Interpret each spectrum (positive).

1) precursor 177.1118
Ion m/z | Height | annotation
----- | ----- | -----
56.965 | 9 | 
57.034 | 13 | C3H5O+
59.049 | 36 | C3H7O+
71.049 | 100 | C4H7O+
73.065 | 9 | C4H9O+
87.044 | 12 | C4H7O2+
89.060 | 57 | C4H9O2+
105.963 | 9 | 
106.992 | 8 | 
119.036 | 8 | 
123.023 | 14 | 
125.003 | 15 | 
125.019 | 17 | 
128.951 | 7 | 
131.002 | 24 | 
131.049 | 8 | 
135.023 | 21 | 
137.019 | 8 | 
145.086 | 17 | C7H13O3+
149.012 | 76 | 
153.034 | 10 | 
155.029 | 26 | 
158.003 | 7 | 
167.023 | 20 | 
Result: Best ion formula, uncertain: C8H17O4+. It comes off at 2.6 min.

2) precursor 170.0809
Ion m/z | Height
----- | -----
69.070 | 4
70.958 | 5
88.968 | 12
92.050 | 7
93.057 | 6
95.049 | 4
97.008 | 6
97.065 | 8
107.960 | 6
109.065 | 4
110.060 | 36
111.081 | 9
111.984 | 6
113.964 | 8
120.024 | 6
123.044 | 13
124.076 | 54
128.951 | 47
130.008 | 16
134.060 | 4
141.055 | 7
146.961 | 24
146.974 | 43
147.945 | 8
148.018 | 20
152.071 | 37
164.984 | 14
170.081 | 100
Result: Ion formula C8H12NO3+; adduct and structure open. It comes off at 2.5 min.

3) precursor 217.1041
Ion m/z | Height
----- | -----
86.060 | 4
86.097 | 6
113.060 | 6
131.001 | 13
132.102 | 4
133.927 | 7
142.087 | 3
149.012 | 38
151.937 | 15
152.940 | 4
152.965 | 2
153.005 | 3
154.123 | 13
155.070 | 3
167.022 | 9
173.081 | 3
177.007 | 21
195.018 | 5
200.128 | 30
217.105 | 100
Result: Fragments with one fitting formula: 173.081 C8H13O4+, 86.097 C5H12N+, 86.060 C4H8NO+. No formula scored well. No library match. It comes off at 2.6 min.

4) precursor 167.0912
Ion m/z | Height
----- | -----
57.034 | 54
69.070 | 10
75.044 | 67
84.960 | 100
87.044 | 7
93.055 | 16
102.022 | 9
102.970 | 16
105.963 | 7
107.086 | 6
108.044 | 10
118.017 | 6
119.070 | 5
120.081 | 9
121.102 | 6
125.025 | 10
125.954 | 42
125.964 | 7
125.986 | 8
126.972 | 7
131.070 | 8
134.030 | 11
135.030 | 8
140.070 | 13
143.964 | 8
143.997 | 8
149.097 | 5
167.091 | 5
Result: Likely formula C6H14O5 ([M+H]+, ion C6H15O5+). Some main peaks are unassigned, so the spectrum may be mixed. It comes off at 2.6 min.

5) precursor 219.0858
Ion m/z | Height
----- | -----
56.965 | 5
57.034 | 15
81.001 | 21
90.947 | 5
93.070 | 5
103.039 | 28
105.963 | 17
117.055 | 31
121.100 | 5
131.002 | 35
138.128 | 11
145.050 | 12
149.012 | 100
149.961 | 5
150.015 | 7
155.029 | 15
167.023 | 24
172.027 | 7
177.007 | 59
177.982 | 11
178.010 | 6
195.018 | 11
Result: Best ion formula, uncertain: C9H15O6+. This ion alone may not settle the call. Some main peaks are unassigned, so the spectrum may be mixed. It comes off at 2.5 min.

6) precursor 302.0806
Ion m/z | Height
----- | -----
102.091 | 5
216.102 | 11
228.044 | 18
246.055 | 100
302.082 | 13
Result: Fragments with one fitting formula: 102.091 C5H12NO+. Candidate ion formulas, none certain: C19H12NO3+ 0.84. Top candidate: [M+H]+ of C19H11NO3. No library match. It comes off at 2.5 min.

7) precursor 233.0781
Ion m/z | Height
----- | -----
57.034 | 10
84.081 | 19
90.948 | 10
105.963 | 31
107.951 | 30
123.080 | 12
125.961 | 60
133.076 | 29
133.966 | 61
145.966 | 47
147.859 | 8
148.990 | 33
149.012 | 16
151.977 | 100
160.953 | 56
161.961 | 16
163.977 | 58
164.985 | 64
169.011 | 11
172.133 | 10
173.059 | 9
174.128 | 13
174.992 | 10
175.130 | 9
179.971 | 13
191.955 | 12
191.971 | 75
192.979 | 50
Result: Likely inorganic or metal-containing ion. It comes off at 2.6 min.

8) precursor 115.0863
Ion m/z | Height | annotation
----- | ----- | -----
56.050 | 3 | C3H6N+
58.065 | 22 | C3H8N+
87.092 | 14 | C4H11N2+
115.087 | 100 | C5H11N2O+ precursor
Result: [M+H]+ of C5H10N2O; best candidate, uncertain: 1,3-Dimethyl-2-imidazolidinone, CN1CCN(C)C1=O. It comes off at 2.6 min.
Candidates for C5H10N2O [M+H]+, with the chance of each: 1,3-Dimethyl-2-imidazolidinone, CN1CCN(C)C1=O 68%; 1-methylpiperazin-2-one, CN1CCNCC1=O 7%; something else 25%

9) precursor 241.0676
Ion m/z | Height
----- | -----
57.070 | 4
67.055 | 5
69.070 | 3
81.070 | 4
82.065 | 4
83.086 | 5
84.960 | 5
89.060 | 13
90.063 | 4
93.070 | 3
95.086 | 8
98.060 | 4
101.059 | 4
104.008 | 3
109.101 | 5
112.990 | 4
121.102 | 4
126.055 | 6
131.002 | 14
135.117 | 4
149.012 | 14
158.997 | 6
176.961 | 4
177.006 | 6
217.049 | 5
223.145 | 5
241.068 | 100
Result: Best ion formula, uncertain: C9H14NaO6+. This spectrum alone may not be enough to confirm it. It comes off at 2.6 min.

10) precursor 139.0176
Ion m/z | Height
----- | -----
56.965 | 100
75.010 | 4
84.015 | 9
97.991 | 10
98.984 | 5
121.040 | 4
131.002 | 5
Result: Reads as calcium adduct ion (CaC4H7N2O+). It comes off at 2.6 min.

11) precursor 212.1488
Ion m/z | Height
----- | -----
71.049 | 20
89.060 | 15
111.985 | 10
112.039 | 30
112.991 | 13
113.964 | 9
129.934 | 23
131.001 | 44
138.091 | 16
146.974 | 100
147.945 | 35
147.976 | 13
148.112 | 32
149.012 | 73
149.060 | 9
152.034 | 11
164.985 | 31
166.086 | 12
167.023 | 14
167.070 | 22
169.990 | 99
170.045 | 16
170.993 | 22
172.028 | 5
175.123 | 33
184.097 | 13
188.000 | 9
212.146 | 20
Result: Best ion formula, uncertain: C8H22NO5+. This ion alone may not settle the call. Some main peaks are unassigned, so the spectrum may be mixed. It comes off at 2.6 min.

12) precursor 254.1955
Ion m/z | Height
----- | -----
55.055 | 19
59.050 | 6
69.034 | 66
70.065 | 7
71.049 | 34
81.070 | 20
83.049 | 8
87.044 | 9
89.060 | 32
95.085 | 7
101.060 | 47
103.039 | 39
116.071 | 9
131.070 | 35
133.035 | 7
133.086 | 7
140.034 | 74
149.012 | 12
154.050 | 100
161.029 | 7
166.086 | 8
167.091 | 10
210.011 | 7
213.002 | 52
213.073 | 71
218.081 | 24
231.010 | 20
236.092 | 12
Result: Fragments with one fitting formula: 95.085 C7H11+, 81.070 C6H9+, 70.065 C4H8N+, 55.055 C4H7+. No formula scored well. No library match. It comes off at 2.6 min.

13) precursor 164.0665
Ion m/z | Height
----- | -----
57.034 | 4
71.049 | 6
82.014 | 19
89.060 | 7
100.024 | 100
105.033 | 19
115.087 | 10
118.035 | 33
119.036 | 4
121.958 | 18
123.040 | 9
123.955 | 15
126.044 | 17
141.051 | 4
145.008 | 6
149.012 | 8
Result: Fragments with one fitting formula: 89.060 C4H9O2+, 71.049 C4H7O+. No formula scored well. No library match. It comes off at 2.6 min.

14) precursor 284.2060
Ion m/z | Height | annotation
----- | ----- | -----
89.060 | 100 | C4H9O2+
133.086 | 83 | C6H13O3+
151.096 | 8 | C6H15O4+
152.056 | 5 | 
177.112 | 12 | 
195.122 | 4 | C8H19O5+
239.149 | 39 | C10H23O6+
249.042 | 28 | 
263.070 | 5 | 
267.052 | 15 | 
Result: [M+NH4]+ of C12H26O6; best candidate, uncertain: 3,6,9,12,15-Pentaoxaheptadecan-1-ol, CCOCCOCCOCCOCCOCCO. Class: Organooxygen compounds. It comes off at 2.6 min.
Candidates for C12H26O6 [M+NH4]+, with the chance of each: 3,6,9,12,15-Pentaoxaheptadecan-1-ol, CCOCCOCCOCCOCCOCCO 52%; something else 48%

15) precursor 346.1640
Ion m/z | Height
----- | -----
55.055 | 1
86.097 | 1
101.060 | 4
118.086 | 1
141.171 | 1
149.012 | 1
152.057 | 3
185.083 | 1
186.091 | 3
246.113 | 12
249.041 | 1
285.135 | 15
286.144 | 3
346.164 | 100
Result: Mass differences fit C2H4O2 to 286.144. Candidate ion formulas, none certain: C19H24NO5+ 0.88. Under C19H24NO5+: main product ions: 286.144 C17H20NO3+, 246.113 C14H16NO3+, 186.091 C12H12NO+, 118.086 C5H12NO2+, 101.060 C5H9O2+, 86.097 C5H12N+, 55.055 C4H7+. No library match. It comes off at 2.6 min.

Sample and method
Source: Loxodonta africana
MS platform: Q Exactive
Study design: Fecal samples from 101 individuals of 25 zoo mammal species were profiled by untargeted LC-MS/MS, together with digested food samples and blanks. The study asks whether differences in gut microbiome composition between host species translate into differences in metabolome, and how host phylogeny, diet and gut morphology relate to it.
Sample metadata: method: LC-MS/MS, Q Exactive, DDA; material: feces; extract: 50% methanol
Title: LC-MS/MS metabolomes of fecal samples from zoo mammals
